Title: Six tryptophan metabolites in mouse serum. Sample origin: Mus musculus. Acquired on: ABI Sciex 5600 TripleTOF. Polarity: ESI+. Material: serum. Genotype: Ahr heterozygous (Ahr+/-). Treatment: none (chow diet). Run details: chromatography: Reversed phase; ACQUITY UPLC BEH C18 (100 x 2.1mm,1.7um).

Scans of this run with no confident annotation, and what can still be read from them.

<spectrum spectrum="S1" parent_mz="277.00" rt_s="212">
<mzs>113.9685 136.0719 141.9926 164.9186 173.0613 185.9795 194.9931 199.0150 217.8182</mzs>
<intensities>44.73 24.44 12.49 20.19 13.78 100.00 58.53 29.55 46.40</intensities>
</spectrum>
Likely inorganic or metal-containing ion. This scan alone may not settle the call. Confidence 0.78.

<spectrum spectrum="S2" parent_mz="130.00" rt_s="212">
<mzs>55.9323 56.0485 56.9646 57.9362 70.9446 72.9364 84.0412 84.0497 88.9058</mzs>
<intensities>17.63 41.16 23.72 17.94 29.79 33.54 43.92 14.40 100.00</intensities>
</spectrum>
Likely inorganic or metal-containing ion. This scan alone may not settle the call. Confidence 0.78.

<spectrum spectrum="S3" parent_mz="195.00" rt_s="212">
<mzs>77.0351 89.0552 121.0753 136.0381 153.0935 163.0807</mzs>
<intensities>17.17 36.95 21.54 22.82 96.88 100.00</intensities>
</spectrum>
Likely inorganic or metal-containing ion. This scan alone may not settle the call. Confidence 0.78.

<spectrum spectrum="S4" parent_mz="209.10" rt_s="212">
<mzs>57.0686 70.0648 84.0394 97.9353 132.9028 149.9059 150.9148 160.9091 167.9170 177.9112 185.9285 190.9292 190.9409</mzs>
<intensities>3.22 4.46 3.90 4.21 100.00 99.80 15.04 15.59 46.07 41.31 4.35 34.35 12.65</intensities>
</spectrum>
Likely inorganic or metal-containing ion. Confidence 0.80.

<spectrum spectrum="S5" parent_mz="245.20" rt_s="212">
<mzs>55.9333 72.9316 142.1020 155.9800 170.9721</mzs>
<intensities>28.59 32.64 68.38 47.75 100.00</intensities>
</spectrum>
Likely inorganic or metal-containing ion. This scan alone may not settle the call. Confidence 0.78.

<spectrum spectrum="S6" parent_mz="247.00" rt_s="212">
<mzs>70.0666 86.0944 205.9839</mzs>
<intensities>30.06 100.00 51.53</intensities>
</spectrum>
Likely inorganic or metal-containing ion. This scan alone may not settle the call. Confidence 0.78.

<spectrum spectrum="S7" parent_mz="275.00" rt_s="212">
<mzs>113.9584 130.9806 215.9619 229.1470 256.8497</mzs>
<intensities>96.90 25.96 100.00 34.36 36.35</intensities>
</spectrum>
Likely inorganic or metal-containing ion. This scan alone may not settle the call. Confidence 0.78.

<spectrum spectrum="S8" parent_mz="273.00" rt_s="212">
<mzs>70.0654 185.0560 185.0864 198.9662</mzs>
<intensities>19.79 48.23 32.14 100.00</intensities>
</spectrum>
Likely inorganic or metal-containing ion. This scan alone may not settle the call. Confidence 0.78.

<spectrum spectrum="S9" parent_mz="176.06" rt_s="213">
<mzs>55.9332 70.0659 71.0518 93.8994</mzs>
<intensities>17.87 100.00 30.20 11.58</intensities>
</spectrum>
Likely inorganic or metal-containing ion. This scan alone may not settle the call. Confidence 0.78. The spectrum may be mixed.

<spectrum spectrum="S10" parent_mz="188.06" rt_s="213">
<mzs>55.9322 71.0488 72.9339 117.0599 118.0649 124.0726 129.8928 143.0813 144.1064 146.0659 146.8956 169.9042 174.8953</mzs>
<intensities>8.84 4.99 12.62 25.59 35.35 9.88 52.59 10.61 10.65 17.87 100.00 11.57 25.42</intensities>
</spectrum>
Likely inorganic or metal-containing ion. This scan alone may not settle the call. Confidence 0.78.

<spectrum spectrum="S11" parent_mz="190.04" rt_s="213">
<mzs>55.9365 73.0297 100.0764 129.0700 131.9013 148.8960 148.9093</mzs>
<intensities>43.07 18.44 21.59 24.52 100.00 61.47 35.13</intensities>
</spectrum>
Likely inorganic or metal-containing ion. This scan alone may not settle the call. Confidence 0.78.

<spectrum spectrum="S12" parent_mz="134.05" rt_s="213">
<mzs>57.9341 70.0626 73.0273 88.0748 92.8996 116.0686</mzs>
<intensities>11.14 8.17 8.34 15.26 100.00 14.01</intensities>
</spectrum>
Likely inorganic or metal-containing ion. This scan alone may not settle the call. Confidence 0.78.

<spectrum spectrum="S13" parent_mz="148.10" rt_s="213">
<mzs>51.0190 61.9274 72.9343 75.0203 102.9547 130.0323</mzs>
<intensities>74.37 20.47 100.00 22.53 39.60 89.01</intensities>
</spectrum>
Likely inorganic or metal-containing ion. This scan alone may not settle the call. Confidence 0.78.

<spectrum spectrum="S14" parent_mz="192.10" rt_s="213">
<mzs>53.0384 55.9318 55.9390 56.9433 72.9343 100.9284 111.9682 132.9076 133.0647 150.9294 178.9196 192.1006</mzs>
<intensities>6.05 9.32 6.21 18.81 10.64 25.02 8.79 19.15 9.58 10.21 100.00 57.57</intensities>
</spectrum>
Likely inorganic or metal-containing ion. This scan alone may not settle the call. Confidence 0.78.

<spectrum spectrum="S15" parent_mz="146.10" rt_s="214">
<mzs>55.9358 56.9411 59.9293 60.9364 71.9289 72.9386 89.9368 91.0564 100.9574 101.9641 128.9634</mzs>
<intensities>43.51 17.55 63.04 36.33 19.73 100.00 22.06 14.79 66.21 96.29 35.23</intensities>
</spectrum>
Likely inorganic or metal-containing ion. Confidence 0.80.

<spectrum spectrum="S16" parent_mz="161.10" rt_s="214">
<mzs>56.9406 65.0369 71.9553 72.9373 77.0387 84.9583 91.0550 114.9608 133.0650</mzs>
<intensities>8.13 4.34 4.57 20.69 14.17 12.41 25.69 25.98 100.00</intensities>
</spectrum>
Likely inorganic or metal-containing ion. This scan alone may not settle the call. Confidence 0.78.

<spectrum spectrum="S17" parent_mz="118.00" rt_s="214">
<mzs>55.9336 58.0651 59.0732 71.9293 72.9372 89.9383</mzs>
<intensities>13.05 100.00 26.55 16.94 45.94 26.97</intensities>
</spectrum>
Likely inorganic or metal-containing ion. Confidence 0.80.

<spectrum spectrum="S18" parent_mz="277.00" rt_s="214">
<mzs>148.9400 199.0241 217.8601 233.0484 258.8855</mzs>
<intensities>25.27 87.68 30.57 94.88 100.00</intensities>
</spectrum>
Likely inorganic or metal-containing ion. This scan alone may not settle the call. Confidence 0.78.

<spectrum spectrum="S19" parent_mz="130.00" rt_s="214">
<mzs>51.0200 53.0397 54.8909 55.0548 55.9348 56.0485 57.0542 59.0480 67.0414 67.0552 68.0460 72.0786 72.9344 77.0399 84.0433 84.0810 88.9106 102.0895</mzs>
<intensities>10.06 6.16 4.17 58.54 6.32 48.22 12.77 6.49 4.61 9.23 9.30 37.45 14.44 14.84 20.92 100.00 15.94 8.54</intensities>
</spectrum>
Likely inorganic or metal-containing ion. This scan alone may not settle the call. Confidence 0.78.

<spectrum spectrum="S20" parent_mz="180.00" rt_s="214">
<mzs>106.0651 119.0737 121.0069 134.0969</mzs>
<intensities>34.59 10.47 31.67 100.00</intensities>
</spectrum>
Likely inorganic or metal-containing ion. This scan alone may not settle the call. Confidence 0.78.

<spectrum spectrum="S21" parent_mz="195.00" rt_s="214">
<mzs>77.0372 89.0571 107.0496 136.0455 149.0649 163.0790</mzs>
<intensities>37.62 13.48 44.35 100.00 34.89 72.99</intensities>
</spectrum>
Likely inorganic or metal-containing ion. This scan alone may not settle the call. Confidence 0.78.

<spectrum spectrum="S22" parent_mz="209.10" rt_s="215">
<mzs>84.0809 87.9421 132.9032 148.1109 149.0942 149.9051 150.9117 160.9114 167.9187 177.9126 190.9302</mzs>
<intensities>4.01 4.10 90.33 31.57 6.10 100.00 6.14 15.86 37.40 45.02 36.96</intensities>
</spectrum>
Likely inorganic or metal-containing ion. Confidence 0.80.
